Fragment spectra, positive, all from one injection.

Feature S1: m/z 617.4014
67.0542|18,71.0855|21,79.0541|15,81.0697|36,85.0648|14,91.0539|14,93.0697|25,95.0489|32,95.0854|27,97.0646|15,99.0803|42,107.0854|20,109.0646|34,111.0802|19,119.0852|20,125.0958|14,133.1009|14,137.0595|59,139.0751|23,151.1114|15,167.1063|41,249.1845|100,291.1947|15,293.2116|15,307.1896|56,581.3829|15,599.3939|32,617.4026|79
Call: Ion formula probably C36H57O8+. This ion alone may not settle the call. (p = 0.71). Observed at 6.2 min.
Peaks:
- 67.0542 C5H7+
- 71.0855 C5H11+
- 79.0541 C6H7+
- 81.0697 C6H9+
- 85.0648 C5H9O+
- 91.0539 C7H7+
- 93.0697 C7H9+
- 95.0489 C6H7O+
- 95.0854 C7H11+
- 97.0646 C6H9O+
- 99.0803 C6H11O+
- 107.0854 C8H11+
- 109.0646 C7H9O+
- 111.0802 C7H11O+
- 119.0852 C9H11+
- 125.0958 C8H13O+
- 137.0595 C8H9O2+
- 139.0751 C8H11O2+
- 151.1114 C10H15O+
- 167.1063 C10H15O2+
- 249.1845 C16H25O2+
- 291.1947 C18H27O3+
- 293.2116 C18H29O3+
- 307.1896 C18H27O4+
- 581.3829 C36H53O6+ loss of 2 H2O
- 599.3939 C36H55O7+ loss of H2O
- 617.4026 precursor

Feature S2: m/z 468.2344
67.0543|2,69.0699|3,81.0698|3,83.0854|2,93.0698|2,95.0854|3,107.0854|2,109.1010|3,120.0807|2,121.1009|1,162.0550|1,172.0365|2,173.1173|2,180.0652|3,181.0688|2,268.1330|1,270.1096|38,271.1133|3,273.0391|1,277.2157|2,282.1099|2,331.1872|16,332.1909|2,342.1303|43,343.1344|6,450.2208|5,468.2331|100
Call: Ion formula probably C25H35NNaO6+. This scan alone may not settle the call. (p = 0.71). Observed at 6.3 min.
Peaks:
- 67.0543 C5H7+
- 69.0699 C5H9+
- 81.0698 C6H9+
- 83.0854 C6H11+
- 93.0698 C7H9+
- 95.0854 C7H11+
- 109.1010 C8H13+
- 120.0807 C8H10N+
- 172.0365 C8H7NNaO2+
- 180.0652 C9H10NO3+
- 270.1096 C14H17NNaO3+
- 277.2157 C18H29O2+
- 282.1099 C15H17NNaO3+
- 331.1872 C18H28NaO4+
- 342.1303 C17H21NNaO5+
- 468.2331 precursor

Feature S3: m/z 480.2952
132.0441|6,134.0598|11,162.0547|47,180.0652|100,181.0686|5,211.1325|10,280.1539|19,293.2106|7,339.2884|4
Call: C26H42NO7+; most likely C26H41NO7 as [M+H]+. No structure assigned. (p = 0.82). Observed at 6.6 min.
Peaks:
- 132.0441 C8H6NO+
- 134.0598 C8H8NO+
- 162.0547 C9H8NO2+
- 180.0652 C9H10NO3+
- 211.1325 C12H19O3+
- 280.1539 C15H22NO4+
- 293.2106 C18H29O3+
- 339.2884 C21H39O3+

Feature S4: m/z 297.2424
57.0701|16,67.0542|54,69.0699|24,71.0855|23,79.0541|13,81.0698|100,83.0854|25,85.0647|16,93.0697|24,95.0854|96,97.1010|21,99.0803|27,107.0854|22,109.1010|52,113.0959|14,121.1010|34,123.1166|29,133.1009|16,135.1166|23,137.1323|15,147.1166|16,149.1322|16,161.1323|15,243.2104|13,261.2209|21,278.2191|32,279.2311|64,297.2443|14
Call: Tentatively the lipid FA 18:1;O2 (C18H34O4, [M+H-H2O]+). (p = 0.55). Observed at 6.3 min.
Peaks:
- 57.0701 C4H9+
- 67.0542 C5H7+
- 69.0699 C5H9+
- 71.0855 C5H11+
- 79.0541 C6H7+
- 81.0698 C6H9+
- 83.0854 C6H11+
- 85.0647 C5H9O+
- 93.0697 C7H9+
- 95.0854 C7H11+
- 97.1010 C7H13+
- 99.0803 C6H11O+
- 107.0854 C8H11+
- 109.1010 C8H13+
- 113.0959 C7H13O+
- 123.1166 C9H15+
- 135.1166 C10H15+
- 137.1323 C10H17+
- 147.1166 C11H15+
- 149.1322 C11H17+
- 161.1323 C12H17+
- 243.2104 C18H27+ loss of 3 H2O
- 261.2209 C18H29O+ loss of 2 H2O
- 279.2311 C18H31O2+ loss of H2O
- 297.2443 precursor

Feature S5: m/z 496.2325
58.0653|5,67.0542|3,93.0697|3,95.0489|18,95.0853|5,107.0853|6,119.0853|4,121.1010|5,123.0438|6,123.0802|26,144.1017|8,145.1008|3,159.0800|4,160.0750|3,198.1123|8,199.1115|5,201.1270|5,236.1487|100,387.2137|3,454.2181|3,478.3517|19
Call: Formula candidates: C28H34NO7+ (score 0.57, explains 86%). If C28H34NO7+: peaks explained: 236.1487 C10H22NO5+, 201.1270 C14H17O+, 199.1115 C14H15O+, 198.1123 C10H16NO3+, 159.0800 C11H11O+, 144.1017 C7H14NO2+, 123.0802 C8H11O+, 123.0438 C7H7O2+, 119.0853 C9H11+, 107.0853 C8H11+, 95.0853 C7H11+, 95.0489 C6H7O+, 58.0653 C3H8N+. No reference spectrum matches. Observed at 6.2 min.

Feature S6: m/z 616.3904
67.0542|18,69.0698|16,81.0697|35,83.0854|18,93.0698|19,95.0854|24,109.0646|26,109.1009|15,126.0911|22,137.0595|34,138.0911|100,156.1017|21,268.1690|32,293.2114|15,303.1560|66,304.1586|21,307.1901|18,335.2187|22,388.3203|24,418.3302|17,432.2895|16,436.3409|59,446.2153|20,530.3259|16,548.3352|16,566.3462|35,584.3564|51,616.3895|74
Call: By mass alone: 156.1017 C8H14NO2+, 138.0911 C8H12NO+, 137.0595 C8H9O2+, 126.0911 C7H12NO+, 109.1009 C8H13+, 109.0646 C7H9O+, 95.0854 C7H11+, 93.0698 C7H9+, 83.0854 C6H11+, 81.0697 C6H9+, 69.0698 C5H9+, 67.0542 C5H7+. No formula scored well. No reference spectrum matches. Observed at 6.7 min.

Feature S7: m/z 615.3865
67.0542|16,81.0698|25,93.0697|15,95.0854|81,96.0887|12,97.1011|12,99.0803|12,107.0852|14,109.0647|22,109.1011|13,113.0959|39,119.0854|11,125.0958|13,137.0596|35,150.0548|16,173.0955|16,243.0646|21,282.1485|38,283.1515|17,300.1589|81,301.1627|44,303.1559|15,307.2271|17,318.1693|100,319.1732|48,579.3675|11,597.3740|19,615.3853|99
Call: By mass alone: 137.0596 C8H9O2+, 125.0958 C8H13O+, 119.0854 C9H11+, 113.0959 C7H13O+, 109.1011 C8H13+, 109.0647 C7H9O+, 107.0852 C8H11+, 99.0803 C6H11O+, 97.1011 C7H13+, 95.0854 C7H11+, 93.0697 C7H9+, 81.0698 C6H9+, 67.0542 C5H7+. Formula candidates: C30H56N4O7P+ (score 0.09, explains 96%). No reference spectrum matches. Observed at 6.4 min.

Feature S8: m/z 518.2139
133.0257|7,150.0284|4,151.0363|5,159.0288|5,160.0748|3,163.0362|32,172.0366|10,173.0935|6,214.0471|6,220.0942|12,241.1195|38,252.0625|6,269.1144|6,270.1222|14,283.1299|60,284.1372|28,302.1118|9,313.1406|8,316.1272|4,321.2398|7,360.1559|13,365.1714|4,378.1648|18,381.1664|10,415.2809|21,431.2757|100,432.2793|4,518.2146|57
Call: Ion formula probably C28H33NNaO7+. (p = 0.57). Observed at 6.2 min.
Peaks:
- 133.0257 C6H6NaO2+
- 151.0363 C6H8NaO3+
- 159.0288 C6H7O5+
- 163.0362 C7H8NaO3+
- 172.0366 C8H7NNaO2+
- 173.0935 C10H14NaO+
- 214.0471 C10H9NNaO3+
- 220.0942 C10H15NNaO3+
- 241.1195 C14H18NaO2+
- 252.0625 C13H11NNaO3+
- 269.1144 C15H18NaO3+
- 270.1222 C15H19NaO3+•
- 283.1299 C16H20NaO3+
- 284.1372 C16H21NaO3+•
- 313.1406 C17H22NaO4+
- 360.1559 C21H23NNaO3+
- 365.1714 C21H26NaO4+
- 378.1648 C18H27NaO7+•
- 381.1664 C21H26NaO5+
- 518.2146 precursor

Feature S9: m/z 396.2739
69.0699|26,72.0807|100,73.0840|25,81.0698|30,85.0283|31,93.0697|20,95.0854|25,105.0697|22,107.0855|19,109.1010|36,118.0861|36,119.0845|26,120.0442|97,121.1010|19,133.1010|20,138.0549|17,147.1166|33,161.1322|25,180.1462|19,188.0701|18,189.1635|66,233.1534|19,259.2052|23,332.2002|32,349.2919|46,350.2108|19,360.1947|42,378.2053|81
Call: Ion formula probably C22H38NO5+. (p = 0.86). Observed at 6.6 min.
Peaks:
- 69.0699 C5H9+
- 81.0698 C6H9+
- 85.0283 C4H5O2+
- 93.0697 C7H9+
- 95.0854 C7H11+
- 105.0697 C8H9+
- 107.0855 C8H11+
- 109.1010 C8H13+
- 119.0845 C9H11+
- 147.1166 C11H15+
- 161.1322 C12H17+
- 188.0701 C11H10NO2+
- 189.1635 C14H21+
- 233.1534 C15H21O2+
- 259.2052 C18H27O+

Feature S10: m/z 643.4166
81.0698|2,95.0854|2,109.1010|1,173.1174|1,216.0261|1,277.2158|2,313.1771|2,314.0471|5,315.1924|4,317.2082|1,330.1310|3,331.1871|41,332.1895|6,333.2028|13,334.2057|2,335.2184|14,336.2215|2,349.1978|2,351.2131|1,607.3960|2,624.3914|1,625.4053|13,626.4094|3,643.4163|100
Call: C36H60NaO8+; most likely C36H60O8 as [M+Na]+. No structure assigned. This scan alone may not settle the call. (p = 0.82). Observed at 6.5 min.
Peaks:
- 95.0854 C7H11+
- 277.2158 C18H29O2+
- 313.1771 C18H26NaO3+
- 315.1924 C18H28NaO3+
- 331.1871 C18H28NaO4+
- 333.2028 C18H30NaO4+
- 335.2184 C18H32NaO4+
- 349.1978 C18H30NaO5+
- 625.4053 C36H58NaO7+ loss of H2O
- 643.4163 precursor

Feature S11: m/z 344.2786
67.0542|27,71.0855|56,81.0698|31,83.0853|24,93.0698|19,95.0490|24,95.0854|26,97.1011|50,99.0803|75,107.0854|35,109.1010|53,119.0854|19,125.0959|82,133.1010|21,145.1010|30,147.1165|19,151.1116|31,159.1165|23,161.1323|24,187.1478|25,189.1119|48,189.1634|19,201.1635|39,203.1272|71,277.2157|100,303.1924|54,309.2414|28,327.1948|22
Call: C19H38NO4+; most likely C19H34O4 as [M+NH4]+. No structure assigned. Class: Fatty Acyls. (p = 0.87). Observed at 6.4 min.
Peaks:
- 67.0542 C5H7+
- 71.0855 C5H11+
- 81.0698 C6H9+
- 83.0853 C6H11+
- 93.0698 C7H9+
- 95.0490 C6H7O+
- 95.0854 C7H11+
- 97.1011 C7H13+
- 99.0803 C6H11O+
- 107.0854 C8H11+
- 109.1010 C8H13+
- 119.0854 C9H11+
- 125.0959 C8H13O+
- 145.1010 C11H13+
- 147.1165 C11H15+
- 151.1116 C10H15O+
- 159.1165 C12H15+
- 161.1323 C12H17+
- 187.1478 C14H19+
- 189.1119 C9H17O4+
- 189.1634 C14H21+
- 203.1272 C10H19O4+
- 277.2157 C18H29O2+ loss of CH9NO2
- 309.2414 C19H33O3+ loss of H2O + NH3

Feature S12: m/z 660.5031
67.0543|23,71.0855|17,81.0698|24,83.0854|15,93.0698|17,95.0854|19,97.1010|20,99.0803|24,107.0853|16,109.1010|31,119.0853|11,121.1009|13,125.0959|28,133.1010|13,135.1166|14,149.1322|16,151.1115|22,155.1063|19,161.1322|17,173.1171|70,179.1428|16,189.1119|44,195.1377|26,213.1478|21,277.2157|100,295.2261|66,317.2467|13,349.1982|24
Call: C36H70NO9+; most likely C36H66O9 as [M+NH4]+. No structure assigned. Class: Fatty Acyls. This ion alone may not settle the call. (p = 0.86). Observed at 6.2 min.
Peaks:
- 67.0543 C5H7+
- 71.0855 C5H11+
- 81.0698 C6H9+
- 83.0854 C6H11+
- 93.0698 C7H9+
- 95.0854 C7H11+
- 97.1010 C7H13+
- 99.0803 C6H11O+
- 107.0853 C8H11+
- 109.1010 C8H13+
- 119.0853 C9H11+
- 125.0959 C8H13O+
- 135.1166 C10H15+
- 149.1322 C11H17+
- 151.1115 C10H15O+
- 155.1063 C9H15O2+
- 161.1322 C12H17+
- 173.1171 C9H17O3+
- 179.1428 C12H19O+
- 189.1119 C9H17O4+
- 195.1377 C12H19O2+
- 213.1478 C12H21O3+
- 277.2157 C18H29O2+
- 295.2261 C18H31O3+
- 317.2467 C21H33O2+

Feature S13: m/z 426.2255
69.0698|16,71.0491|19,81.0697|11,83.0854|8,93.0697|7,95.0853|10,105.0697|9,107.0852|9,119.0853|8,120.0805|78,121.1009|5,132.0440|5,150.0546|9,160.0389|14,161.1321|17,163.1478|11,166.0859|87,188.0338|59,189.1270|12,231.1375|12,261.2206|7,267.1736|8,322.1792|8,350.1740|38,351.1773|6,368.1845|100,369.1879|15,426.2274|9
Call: Ion formula probably C25H32NO5+. (p = 0.63). Observed at 6.8 min.
Peaks:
- 69.0698 C5H9+
- 71.0491 C4H7O+
- 81.0697 C6H9+
- 83.0854 C6H11+
- 93.0697 C7H9+
- 95.0853 C7H11+
- 105.0697 C8H9+
- 107.0852 C8H11+
- 119.0853 C9H11+
- 120.0805 C8H10N+
- 132.0440 C8H6NO+
- 150.0546 C8H8NO2+
- 160.0389 C9H6NO2+
- 161.1321 C12H17+
- 163.1478 C12H19+
- 166.0859 C9H12NO2+
- 188.0338 C10H6NO3+
- 189.1270 C13H17O+
- 231.1375 C15H19O2+
- 267.1736 C19H23O+
- 322.1792 C21H24NO2+
- 350.1740 C22H24NO3+ loss of C3H8O2
- 368.1845 C22H26NO4+ loss of C3H6O
- 426.2274 precursor

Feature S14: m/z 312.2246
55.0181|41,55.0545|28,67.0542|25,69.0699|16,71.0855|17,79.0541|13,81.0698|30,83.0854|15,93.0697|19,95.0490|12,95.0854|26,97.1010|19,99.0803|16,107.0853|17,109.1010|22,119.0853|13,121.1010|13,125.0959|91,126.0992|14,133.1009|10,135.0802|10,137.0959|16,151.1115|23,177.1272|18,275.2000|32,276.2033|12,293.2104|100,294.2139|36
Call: C18H31O4+; most likely C18H32O5 as [M+H-H2O]+. No structure assigned. What was isolated is the M+1 isotope of that ion. (p = 0.73). Observed at 6.4 min.

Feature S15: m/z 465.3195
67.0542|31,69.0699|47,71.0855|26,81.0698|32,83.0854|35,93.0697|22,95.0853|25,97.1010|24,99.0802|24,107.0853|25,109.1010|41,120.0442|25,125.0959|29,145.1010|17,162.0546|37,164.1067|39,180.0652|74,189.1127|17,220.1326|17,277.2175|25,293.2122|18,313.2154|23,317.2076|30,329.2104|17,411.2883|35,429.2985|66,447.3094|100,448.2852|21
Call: Tentatively Ecdysone, CC(C(O)CCC(C)(C)O)C1CCC2(O)C3=CC(=O)C4CC(O)C(O)CC4(C)C3CCC12C (C27H44O6, [M+H]+). (p = 0.58). Observed at 6.8 min.
Peaks:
- 67.0542 C5H7+
- 69.0699 C5H9+
- 71.0855 C5H11+
- 81.0698 C6H9+
- 83.0854 C6H11+
- 93.0697 C7H9+
- 95.0853 C7H11+
- 97.1010 C7H13+
- 99.0802 C6H11O+
- 107.0853 C8H11+
- 109.1010 C8H13+
- 125.0959 C8H13O+
- 145.1010 C11H13+
- 189.1127 C9H17O4+
- 411.2883 C27H39O3+ loss of 3 H2O
- 429.2985 C27H41O4+ loss of 2 H2O
- 447.3094 C27H43O5+ loss of H2O
Chance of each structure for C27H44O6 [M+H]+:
- Ecdysone, CC(C(O)CCC(C)(C)O)C1CCC2(O)C3=CC(=O)C4CC(O)C(O)CC4(C)C3CCC12C (58%)
- Ponasterone A, CC(C)CCC(O)C(C)(O)C1CCC2(O)C3=CC(=O)C4CC(O)C(O)CC4(C)C3CCC12C (15%)
- something else (27%)

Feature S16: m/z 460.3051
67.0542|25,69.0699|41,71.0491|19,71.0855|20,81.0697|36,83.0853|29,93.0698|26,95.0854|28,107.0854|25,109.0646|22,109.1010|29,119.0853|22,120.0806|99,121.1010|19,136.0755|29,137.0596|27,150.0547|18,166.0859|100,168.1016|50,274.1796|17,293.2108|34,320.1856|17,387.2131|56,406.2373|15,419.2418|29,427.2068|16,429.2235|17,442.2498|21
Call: C27H42NO5+; most likely C27H41NO5 as [M+H]+. No structure assigned. (p = 0.80). Observed at 6.2 min.
Peaks:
- 67.0542 C5H7+
- 69.0699 C5H9+
- 71.0491 C4H7O+
- 71.0855 C5H11+
- 81.0697 C6H9+
- 83.0853 C6H11+
- 93.0698 C7H9+
- 95.0854 C7H11+
- 107.0854 C8H11+
- 109.0646 C7H9O+
- 109.1010 C8H13+
- 119.0853 C9H11+
- 120.0806 C8H10N+
- 136.0755 C8H10NO+
- 137.0596 C8H9O2+
- 150.0547 C8H8NO2+
- 166.0859 C9H12NO2+
- 168.1016 C9H14NO2+
- 274.1796 C17H24NO2+
- 293.2108 C18H29O3+
- 320.1856 C18H26NO4+

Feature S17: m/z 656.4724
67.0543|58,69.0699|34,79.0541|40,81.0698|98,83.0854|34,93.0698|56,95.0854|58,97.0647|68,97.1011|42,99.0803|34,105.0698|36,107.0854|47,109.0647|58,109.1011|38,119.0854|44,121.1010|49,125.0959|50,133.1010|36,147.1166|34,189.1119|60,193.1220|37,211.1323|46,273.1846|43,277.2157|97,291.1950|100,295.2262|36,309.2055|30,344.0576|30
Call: Ion formula probably C36H66NO9+. (p = 0.56). Observed at 6.5 min.
Peaks:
- 67.0543 C5H7+
- 69.0699 C5H9+
- 79.0541 C6H7+
- 81.0698 C6H9+
- 83.0854 C6H11+
- 93.0698 C7H9+
- 95.0854 C7H11+
- 97.0647 C6H9O+
- 97.1011 C7H13+
- 99.0803 C6H11O+
- 105.0698 C8H9+
- 107.0854 C8H11+
- 109.0647 C7H9O+
- 109.1011 C8H13+
- 119.0854 C9H11+
- 125.0959 C8H13O+
- 147.1166 C11H15+
- 189.1119 C9H17O4+
- 193.1220 C12H17O2+
- 211.1323 C12H19O3+
- 273.1846 C18H25O2+
- 277.2157 C18H29O2+
- 291.1950 C18H27O3+
- 295.2262 C18H31O3+
- 309.2055 C18H29O4+

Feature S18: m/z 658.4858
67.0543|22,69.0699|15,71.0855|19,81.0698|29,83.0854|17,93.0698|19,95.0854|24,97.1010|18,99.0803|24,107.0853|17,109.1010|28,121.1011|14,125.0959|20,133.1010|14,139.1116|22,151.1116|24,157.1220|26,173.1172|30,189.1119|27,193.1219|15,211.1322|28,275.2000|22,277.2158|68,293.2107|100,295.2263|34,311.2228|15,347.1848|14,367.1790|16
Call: By mass alone: 173.1172 C9H17O3+, 157.1220 C9H17O2+, 151.1116 C10H15O+, 139.1116 C9H15O+, 125.0959 C8H13O+, 109.1010 C8H13+, 107.0853 C8H11+, 99.0803 C6H11O+, 97.1010 C7H13+, 95.0854 C7H11+, 93.0698 C7H9+, 83.0854 C6H11+, 81.0698 C6H9+, 71.0855 C5H11+, 69.0699 C5H9+, 67.0543 C5H7+. Formula candidates: C36H68NO9+ (score 0.26, explains 100%). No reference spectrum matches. Observed at 6.4 min.

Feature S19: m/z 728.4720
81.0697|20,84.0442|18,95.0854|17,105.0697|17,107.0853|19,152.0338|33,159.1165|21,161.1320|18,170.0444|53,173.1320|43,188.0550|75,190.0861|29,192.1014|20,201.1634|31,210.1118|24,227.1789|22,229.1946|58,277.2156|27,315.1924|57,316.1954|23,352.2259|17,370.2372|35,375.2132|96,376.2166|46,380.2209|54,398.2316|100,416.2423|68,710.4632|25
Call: Ion formula probably C42H66NO9+. (p = 0.68). Observed at 6.6 min.
Peaks:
- 81.0697 C6H9+
- 95.0854 C7H11+
- 105.0697 C8H9+
- 107.0853 C8H11+
- 152.0338 C7H6NO3+
- 159.1165 C12H15+
- 161.1320 C12H17+
- 170.0444 C7H8NO4+
- 173.1320 C13H17+
- 188.0550 C7H10NO5+
- 190.0861 C11H12NO2+
- 192.1014 C11H14NO2+
- 201.1634 C15H21+
- 210.1118 C11H16NO3+
- 227.1789 C17H23+
- 229.1946 C17H25+
- 277.2156 C18H29O2+
- 352.2259 C23H30NO2+
- 370.2372 C23H32NO3+
- 380.2209 C24H30NO3+
- 398.2316 C24H32NO4+
- 416.2423 C24H34NO5+
- 710.4632 C42H64NO8+ loss of H2O

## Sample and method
Source: Alternaria
Acquired on: Q Exactive
Preparation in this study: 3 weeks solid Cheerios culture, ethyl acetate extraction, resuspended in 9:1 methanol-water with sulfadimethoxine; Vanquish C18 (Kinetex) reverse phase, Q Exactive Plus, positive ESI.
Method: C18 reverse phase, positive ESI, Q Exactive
Material: fungal culture extract
Time: 3 weeks
Extract: ethyl acetate
Study: Chemical and Genetic Fungal Diversity
